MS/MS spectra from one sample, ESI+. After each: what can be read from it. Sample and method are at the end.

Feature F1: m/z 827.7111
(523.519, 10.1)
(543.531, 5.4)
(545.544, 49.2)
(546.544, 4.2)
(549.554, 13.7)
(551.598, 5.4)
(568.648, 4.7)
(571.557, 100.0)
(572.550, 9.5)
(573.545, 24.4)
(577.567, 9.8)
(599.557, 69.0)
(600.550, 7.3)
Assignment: Composition C51H96NaO6+; not identified further. This scan alone may not settle the call. RT = 1670 s

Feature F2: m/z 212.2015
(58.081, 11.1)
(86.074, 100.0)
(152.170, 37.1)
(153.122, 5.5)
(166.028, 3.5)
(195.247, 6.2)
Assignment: Tentative composition C13H26NO+. Estimated probability 0.76. RT = 1659 s

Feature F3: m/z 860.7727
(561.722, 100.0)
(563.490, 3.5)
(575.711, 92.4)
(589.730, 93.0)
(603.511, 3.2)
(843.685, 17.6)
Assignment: Composition C54H102NO6+; not identified further. This scan alone may not settle the call. RT = 1653 s

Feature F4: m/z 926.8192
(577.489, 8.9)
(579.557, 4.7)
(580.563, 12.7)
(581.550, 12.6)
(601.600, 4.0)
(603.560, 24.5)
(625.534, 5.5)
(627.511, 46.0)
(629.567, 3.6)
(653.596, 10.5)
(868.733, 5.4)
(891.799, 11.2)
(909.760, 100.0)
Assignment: Tentative composition C59H108NO6+. Much of the strong signal is not assigned to this ion. RT = 1679 s

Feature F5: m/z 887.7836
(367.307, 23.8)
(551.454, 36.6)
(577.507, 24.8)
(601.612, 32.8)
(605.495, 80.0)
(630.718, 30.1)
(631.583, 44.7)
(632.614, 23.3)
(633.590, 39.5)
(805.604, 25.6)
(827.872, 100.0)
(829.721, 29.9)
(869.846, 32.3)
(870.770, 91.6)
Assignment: Tentative composition C55H103N2O6+. This ion alone may not settle the call. RT = 1643 s

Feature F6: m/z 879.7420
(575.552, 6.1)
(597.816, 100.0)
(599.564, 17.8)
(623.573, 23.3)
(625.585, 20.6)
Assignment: Composition C55H100NaO6+; not identified further. This scan alone may not settle the call. RT = 1672 s

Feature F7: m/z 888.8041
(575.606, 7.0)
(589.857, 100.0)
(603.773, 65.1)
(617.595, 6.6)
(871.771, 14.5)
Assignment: Tentative composition C56H106NO6+. Much of the strong signal is not assigned to this ion. RT = 1680 s

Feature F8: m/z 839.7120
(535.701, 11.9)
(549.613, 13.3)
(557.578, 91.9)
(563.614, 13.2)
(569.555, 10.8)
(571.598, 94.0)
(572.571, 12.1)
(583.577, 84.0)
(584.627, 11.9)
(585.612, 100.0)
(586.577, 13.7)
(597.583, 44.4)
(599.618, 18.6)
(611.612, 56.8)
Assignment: Tentative composition C52H96NaO6+. This ion alone may not settle the call. RT = 1656 s

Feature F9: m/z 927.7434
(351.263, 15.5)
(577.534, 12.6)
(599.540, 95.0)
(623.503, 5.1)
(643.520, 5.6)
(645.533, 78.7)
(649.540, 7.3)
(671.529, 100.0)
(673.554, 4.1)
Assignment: Tentative composition C59H100NaO6+. RT = 1652 s.
Annotated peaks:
- 671.529 = C42H71O6+
- 673.554 = C44H74NaO3+

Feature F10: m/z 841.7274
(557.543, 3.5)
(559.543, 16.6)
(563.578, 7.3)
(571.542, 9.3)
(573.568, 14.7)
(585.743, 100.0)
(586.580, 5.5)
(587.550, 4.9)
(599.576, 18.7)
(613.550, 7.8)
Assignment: Composition C52H98NaO6+; not identified further. This scan alone may not settle the call. Much of the strong signal is not assigned to this ion. RT = 1684 s

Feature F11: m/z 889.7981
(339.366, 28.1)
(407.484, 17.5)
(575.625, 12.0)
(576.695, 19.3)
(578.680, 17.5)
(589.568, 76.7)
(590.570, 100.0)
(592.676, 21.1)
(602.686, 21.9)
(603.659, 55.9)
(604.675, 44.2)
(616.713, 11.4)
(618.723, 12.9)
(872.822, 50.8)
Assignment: Tentative composition C55H105N2O6+. This ion alone may not settle the call. RT = 1675 s

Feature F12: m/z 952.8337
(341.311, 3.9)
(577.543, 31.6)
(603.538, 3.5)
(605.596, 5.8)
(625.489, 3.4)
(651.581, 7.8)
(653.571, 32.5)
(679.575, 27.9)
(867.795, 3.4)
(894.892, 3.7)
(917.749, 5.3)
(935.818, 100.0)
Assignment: Composition C61H110NO6+; not identified further. This scan alone may not settle the call. RT = 1685 s

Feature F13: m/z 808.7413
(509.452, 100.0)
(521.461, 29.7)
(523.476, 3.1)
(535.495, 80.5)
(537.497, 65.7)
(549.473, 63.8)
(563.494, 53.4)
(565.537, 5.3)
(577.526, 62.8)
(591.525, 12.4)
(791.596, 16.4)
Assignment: Composition C50H98NO6+; not identified further. RT = 1647 s

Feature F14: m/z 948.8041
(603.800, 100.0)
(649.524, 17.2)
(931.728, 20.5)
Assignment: Tentative composition C61H106NO6+. Much of the strong signal is not assigned to this ion. RT = 1650 s

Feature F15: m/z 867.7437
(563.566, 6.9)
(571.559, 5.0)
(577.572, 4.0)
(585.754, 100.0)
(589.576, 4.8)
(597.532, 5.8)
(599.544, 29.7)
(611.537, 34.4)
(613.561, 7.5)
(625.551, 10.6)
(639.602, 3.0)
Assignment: Composition C54H100NaO6+; not identified further. This scan alone may not settle the call. RT = 1681 s

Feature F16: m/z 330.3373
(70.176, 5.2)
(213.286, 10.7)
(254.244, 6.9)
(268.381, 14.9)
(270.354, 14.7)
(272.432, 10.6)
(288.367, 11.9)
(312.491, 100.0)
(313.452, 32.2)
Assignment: Tentative composition C20H44NO2+. This scan alone may not settle the call. Much of the strong signal is not assigned to this ion. RT = 1682 s

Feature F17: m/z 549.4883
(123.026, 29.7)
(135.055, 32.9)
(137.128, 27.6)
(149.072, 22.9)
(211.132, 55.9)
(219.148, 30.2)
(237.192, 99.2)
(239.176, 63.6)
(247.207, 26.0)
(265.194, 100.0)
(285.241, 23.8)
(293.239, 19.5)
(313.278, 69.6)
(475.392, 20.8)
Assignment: Composition C35H65O4+; not identified further. This scan alone may not settle the call. Much of the strong signal is not assigned to this ion. RT = 1670 s

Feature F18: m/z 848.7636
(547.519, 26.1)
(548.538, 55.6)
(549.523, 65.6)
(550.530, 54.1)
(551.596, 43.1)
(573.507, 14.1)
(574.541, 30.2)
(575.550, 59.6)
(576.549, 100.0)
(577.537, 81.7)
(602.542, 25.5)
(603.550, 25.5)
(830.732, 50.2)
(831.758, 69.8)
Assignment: Tentative composition C53H100NO6+. What was isolated is the M+2 isotope of that ion. RT = 1644 s

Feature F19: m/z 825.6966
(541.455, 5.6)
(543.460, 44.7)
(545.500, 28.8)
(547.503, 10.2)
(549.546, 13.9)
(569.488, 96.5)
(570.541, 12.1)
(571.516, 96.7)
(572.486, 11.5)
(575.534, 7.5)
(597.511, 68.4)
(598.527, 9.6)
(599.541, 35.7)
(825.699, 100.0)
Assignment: Composition C51H94NaO6+; not identified further. This scan alone may not settle the call. RT = 1647 s

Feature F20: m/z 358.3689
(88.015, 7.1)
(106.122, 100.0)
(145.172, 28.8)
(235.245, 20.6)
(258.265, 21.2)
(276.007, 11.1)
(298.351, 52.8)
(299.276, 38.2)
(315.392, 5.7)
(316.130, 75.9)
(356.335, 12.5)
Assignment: Tentative composition C22H48NO2+. RT = 1680 s

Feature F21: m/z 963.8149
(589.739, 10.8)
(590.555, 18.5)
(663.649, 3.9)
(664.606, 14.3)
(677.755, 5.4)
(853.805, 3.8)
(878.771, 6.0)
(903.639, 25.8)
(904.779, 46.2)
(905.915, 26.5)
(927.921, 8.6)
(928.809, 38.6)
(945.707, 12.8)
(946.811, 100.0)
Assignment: Tentative composition C61H107N2O6+. This ion alone may not settle the call. Estimated probability 0.79. RT = 1654 s.
Annotated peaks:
- 590.555 = C41H70N2+•
- 664.606 = C45H78NO2+
- 677.755 = C47H97O+
- 904.779 = C59H102NO5+ (C2H5NO lost)
- 946.811 = C61H106N2O5+•

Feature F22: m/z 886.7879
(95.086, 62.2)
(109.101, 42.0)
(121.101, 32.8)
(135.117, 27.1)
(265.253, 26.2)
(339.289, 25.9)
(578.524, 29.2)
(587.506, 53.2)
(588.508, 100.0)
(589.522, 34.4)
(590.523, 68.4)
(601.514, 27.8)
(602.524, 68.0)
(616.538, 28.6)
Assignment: Composition C56H104NO6+; not identified further. Class: Glycerolipids. Estimated probability 1.00. RT = 1660 s.
Annotated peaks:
- 95.086 = C7H11+
- 109.101 = C8H13+
- 121.101 = C9H13+
- 135.117 = C10H15+
- 265.253 = C18H33O+
- 339.289 = C21H39O3+
- 587.506 = C38H67O4+
- 589.522 = C38H69O4+

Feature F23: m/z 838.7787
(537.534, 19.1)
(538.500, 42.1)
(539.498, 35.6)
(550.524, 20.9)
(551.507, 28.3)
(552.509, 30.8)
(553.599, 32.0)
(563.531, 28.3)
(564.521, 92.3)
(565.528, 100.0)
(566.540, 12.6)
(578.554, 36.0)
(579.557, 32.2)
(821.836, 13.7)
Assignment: Tentative composition C52H102NO6+. What was isolated is the M+2 isotope of that ion. RT = 1684 s

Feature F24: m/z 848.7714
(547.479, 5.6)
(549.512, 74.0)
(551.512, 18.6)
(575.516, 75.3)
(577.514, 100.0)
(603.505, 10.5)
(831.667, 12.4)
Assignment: Tentative composition C53H102NO6+. RT = 1673 s

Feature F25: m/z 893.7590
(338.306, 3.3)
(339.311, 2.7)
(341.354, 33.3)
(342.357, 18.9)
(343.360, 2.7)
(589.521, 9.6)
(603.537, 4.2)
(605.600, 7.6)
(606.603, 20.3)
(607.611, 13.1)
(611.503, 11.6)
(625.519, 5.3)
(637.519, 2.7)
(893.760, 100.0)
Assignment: Tentative composition C56H102NaO6+. RT = 1686 s

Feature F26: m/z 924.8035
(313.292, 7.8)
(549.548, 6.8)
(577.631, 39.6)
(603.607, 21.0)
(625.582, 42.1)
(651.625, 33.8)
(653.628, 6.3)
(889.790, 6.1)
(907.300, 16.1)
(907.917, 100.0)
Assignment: Tentative composition C59H106NO6+. RT = 1659 s

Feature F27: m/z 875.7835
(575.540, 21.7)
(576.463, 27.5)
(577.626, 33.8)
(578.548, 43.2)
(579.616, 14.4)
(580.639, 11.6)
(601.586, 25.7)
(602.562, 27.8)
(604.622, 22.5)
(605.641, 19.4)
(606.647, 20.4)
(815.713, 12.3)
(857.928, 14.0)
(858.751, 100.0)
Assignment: Tentative composition C54H103N2O6+. This scan alone may not settle the call. RT = 1658 s

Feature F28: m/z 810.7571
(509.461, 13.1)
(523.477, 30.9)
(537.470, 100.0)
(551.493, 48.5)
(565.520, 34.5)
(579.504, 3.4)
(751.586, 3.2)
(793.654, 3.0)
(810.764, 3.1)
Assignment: Composition C50H100NO6+; not identified further. RT = 1688 s

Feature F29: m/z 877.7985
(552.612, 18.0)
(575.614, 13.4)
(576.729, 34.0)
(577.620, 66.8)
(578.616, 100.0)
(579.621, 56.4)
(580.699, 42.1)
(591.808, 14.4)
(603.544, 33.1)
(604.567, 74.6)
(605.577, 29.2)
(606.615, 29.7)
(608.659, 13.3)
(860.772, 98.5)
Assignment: Tentative composition C54H105N2O6+. This scan alone may not settle the call. Estimated probability 0.72. RT = 1683 s.
Annotated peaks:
- 575.614 = C40H79O+
- 579.621 = C38H79N2O+
- 604.567 = C39H74NO3+
- 860.772 = C54H102NO6+ (NH3 lost)

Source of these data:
Source: Homo sapiens
Acquired on: LTQ Orbitrap Velos
Sample metadata: strain: HEK293T; treatment: viral protein orf9c plasmid; material: cells; time: 48 h
Dataset: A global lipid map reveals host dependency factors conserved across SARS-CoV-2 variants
